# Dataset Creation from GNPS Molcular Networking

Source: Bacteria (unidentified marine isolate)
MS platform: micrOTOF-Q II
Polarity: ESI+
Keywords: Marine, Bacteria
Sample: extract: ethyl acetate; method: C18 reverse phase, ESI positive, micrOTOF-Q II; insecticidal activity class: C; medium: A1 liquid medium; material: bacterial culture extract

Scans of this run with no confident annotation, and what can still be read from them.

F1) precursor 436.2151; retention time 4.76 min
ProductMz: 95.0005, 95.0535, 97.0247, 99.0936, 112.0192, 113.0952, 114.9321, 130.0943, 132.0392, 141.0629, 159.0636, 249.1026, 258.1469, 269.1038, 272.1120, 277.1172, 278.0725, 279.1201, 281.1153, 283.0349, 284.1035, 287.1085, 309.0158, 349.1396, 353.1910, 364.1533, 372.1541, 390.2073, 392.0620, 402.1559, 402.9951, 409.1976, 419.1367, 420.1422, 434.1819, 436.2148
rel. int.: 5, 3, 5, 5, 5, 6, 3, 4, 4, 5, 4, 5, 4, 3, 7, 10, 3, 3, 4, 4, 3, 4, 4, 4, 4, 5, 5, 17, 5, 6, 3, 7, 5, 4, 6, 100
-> Mass differences fit CH2O2 to 390.2073.

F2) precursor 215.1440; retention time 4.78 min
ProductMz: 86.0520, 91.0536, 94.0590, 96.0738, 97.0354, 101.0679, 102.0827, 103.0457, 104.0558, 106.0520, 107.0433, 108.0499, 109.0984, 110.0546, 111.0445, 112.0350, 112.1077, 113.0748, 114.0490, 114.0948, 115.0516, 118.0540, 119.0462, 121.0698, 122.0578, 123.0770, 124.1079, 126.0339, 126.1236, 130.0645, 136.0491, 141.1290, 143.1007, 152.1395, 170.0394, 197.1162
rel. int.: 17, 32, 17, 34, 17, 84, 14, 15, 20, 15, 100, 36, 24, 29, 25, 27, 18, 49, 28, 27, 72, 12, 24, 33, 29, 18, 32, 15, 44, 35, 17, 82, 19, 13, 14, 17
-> Low-mass fragments fit 91.0536 C7H7+. Often a marker: 91.0536 (benzyl or tropylium); isomers are possible.

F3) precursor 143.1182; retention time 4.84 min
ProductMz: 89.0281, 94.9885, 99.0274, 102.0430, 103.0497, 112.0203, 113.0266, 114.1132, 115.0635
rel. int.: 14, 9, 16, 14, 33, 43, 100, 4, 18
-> Likely formula C7H14N2O ([M+H]+, ion C7H15N2O+). Some main peaks are unassigned, so the spectrum may be mixed.

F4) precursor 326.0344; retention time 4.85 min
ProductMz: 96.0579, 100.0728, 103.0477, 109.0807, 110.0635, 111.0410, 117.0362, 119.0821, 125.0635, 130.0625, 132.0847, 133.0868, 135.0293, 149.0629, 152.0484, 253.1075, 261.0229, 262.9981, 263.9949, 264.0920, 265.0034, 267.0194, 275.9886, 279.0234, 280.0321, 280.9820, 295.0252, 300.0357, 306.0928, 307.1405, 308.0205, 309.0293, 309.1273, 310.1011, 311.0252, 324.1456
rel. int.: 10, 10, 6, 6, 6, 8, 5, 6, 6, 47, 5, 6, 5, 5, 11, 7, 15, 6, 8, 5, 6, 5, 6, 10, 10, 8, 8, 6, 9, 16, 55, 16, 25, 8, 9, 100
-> Ion formula probably C15H14Cl2NO3+.

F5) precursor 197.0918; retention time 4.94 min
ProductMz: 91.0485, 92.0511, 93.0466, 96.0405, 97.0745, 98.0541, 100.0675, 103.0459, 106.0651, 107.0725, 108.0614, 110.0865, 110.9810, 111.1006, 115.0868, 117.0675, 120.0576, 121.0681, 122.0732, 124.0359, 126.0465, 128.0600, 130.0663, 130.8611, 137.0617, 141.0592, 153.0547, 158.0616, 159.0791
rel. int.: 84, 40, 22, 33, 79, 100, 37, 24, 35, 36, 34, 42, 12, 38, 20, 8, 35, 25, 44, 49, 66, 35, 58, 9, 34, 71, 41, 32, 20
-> Ion formula probably C9H13N2O3+. Some main peaks are unassigned, so the spectrum may be mixed.

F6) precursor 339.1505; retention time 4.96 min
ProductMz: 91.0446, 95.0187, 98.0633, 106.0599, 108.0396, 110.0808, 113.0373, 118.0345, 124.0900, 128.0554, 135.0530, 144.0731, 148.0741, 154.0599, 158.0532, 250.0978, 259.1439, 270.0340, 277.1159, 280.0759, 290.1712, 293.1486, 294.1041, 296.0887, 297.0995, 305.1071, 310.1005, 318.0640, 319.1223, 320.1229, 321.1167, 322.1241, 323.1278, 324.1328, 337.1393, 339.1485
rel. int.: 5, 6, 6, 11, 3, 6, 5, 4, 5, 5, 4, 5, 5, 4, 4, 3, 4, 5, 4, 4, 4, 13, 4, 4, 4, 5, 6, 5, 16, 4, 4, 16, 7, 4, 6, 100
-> Mass differences fit NH3 to 322.1241, C3H9N to 280.0759.

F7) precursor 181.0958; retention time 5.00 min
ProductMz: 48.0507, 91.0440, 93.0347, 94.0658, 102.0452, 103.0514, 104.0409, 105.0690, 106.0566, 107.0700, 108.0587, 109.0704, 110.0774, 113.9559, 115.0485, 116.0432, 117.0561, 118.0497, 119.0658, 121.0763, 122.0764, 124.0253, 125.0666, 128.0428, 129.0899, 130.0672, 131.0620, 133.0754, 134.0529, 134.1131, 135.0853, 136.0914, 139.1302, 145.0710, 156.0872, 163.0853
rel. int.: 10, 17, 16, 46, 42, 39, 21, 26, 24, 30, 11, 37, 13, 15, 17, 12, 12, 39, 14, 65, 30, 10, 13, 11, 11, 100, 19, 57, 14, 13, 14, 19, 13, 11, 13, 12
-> Ion formula probably C9H13N2O2+. The call may need more than this one scan. Some main peaks are unassigned, so the spectrum may be mixed.

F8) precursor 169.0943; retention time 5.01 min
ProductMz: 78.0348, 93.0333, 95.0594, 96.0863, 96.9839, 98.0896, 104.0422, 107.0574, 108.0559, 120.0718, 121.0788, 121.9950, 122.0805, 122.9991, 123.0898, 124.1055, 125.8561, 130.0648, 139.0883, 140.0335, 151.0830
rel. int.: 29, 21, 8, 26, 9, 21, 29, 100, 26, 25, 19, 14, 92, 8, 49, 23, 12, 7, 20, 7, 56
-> Mass differences fit H2O to 151.0830. Low-mass fragments fit 122.0805 C4H12NO3+, 95.0594 C5H7N2+.

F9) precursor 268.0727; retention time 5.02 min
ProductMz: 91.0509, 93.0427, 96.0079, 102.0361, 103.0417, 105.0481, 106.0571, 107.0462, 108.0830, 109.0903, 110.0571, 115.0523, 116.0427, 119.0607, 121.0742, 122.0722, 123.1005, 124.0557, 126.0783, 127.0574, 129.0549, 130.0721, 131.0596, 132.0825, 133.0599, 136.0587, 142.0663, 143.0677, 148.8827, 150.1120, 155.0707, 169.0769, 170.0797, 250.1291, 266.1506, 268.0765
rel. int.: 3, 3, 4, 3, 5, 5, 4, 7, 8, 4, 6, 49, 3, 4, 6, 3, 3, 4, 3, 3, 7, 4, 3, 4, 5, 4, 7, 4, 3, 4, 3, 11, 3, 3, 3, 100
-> Low-mass fragments fit 131.0596 C8H7N2+, 96.0079 C4H2NO2+.

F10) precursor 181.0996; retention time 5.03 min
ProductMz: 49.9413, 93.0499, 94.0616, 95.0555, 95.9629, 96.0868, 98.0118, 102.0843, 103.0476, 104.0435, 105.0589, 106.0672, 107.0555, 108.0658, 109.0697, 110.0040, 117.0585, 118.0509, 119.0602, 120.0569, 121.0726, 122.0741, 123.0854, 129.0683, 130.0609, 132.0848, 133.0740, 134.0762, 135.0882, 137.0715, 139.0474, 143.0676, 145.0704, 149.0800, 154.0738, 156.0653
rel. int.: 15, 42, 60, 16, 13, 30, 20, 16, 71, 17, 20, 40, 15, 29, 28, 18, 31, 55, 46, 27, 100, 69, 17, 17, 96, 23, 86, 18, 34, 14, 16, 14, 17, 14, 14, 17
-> Mass differences fit C2H5NO2 to 106.0672.

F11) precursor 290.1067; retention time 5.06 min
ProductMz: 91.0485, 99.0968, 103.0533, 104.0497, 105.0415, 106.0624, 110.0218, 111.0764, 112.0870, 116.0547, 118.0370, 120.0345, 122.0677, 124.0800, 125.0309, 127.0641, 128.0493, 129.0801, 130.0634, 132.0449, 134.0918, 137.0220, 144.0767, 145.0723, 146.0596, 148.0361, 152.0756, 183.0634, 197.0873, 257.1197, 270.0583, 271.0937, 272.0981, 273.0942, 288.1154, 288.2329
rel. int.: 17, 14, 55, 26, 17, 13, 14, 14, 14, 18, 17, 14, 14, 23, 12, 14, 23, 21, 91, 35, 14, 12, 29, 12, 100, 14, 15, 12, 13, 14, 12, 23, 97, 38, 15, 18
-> Low-mass fragments fit 128.0493 C9H6N+, 104.0497 C7H6N+, 103.0533 C8H7+.

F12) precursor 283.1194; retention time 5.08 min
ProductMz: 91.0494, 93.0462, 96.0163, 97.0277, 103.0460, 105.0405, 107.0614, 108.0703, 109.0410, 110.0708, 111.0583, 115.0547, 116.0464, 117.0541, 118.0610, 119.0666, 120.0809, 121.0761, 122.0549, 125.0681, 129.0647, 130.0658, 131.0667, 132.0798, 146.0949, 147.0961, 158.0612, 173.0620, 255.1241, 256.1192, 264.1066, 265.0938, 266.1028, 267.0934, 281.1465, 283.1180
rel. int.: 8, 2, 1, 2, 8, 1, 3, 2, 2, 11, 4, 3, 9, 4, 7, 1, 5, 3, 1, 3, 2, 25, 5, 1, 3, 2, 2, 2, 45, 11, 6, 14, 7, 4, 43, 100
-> Mass differences fit CO to 255.1241. Low-mass fragments fit 120.0809 C8H10N+, 117.0541 C5H9O3+, 115.0547 C9H7+.

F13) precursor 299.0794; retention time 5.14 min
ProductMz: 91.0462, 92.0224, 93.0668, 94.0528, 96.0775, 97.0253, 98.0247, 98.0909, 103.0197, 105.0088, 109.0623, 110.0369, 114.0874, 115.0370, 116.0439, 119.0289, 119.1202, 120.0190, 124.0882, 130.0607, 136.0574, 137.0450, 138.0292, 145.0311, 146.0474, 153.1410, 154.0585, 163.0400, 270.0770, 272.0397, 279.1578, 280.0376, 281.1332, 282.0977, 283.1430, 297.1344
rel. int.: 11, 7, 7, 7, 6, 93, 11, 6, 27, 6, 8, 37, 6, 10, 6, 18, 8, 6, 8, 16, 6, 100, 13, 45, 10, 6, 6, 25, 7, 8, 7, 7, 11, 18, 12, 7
assignment: -, -, -, -, -, -, -, -, C4H7OS+, -, -, -, -, -, C3H6N3O2+, -, -, -, -, C4H8N3O2+, -, C5H5N4O+, C5H4N3O2+, C6H9O2S+, C8H6N2O+•, -, -, -, -, -, -, -, -, -, -, -
-> Likely 5'-Methylthioinosine, CSCC1OC(n2cnc3c(=O)[nH]cnc32)C(O)C1O or a close isomer (C11H14N4O4S, [M+H]+).
Chance of each structure for C11H14N4O4S [M+H]+: 5'-Methylthioinosine, CSCC1OC(n2cnc3c(=O)[nH]cnc32)C(O)C1O (43%) | CSC1OC(Cn2cnc3c(=O)[nH]cnc32)C(O)C1O (10%) | CSC1C(O)C(CO)OC1n1cnc2c(=O)[nH]cnc21 (3%) | other (44%)

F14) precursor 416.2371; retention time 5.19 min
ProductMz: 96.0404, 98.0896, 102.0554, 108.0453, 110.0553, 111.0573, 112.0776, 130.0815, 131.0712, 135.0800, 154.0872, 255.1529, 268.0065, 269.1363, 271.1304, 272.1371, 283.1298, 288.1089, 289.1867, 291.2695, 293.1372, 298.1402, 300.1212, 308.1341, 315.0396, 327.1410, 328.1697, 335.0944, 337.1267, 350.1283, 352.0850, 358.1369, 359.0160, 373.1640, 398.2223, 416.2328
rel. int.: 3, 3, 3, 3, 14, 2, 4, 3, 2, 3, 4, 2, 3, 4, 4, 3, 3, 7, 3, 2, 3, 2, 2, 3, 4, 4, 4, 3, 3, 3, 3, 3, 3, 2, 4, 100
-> Mass differences fit H2O to 398.2223. Low-mass fragments fit 102.0554 C4H8NO2+.

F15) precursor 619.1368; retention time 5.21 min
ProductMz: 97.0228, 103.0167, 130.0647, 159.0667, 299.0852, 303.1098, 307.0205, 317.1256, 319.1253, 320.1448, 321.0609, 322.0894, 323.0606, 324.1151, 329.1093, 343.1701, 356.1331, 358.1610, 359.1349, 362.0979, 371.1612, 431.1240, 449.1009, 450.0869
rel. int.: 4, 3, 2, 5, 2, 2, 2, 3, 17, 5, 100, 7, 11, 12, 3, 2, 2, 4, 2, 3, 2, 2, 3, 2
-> [2M+Na]+ of C11H14N4O4S; a weak lead is 5'-Methylthioinosine, CSCC1OC(n2cnc3c(=O)[nH]cnc32)C(O)C1O or something close to it. Another ion of the same compound would help confirm this.

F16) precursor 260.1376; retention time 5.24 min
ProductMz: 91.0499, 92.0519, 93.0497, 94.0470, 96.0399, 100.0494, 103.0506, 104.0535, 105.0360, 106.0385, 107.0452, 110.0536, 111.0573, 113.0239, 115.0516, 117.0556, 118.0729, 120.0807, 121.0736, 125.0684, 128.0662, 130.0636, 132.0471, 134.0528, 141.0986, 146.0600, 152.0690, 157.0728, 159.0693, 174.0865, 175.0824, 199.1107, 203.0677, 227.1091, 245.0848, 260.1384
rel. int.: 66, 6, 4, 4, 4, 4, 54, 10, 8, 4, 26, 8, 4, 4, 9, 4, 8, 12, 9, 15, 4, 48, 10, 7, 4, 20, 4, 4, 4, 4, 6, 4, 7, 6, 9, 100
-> Low-mass fragments fit 120.0807 C8H10N+, 100.0494 C3H6N3O+. Often a marker: 120.0807 (phenylalanine immonium); isomers are possible.
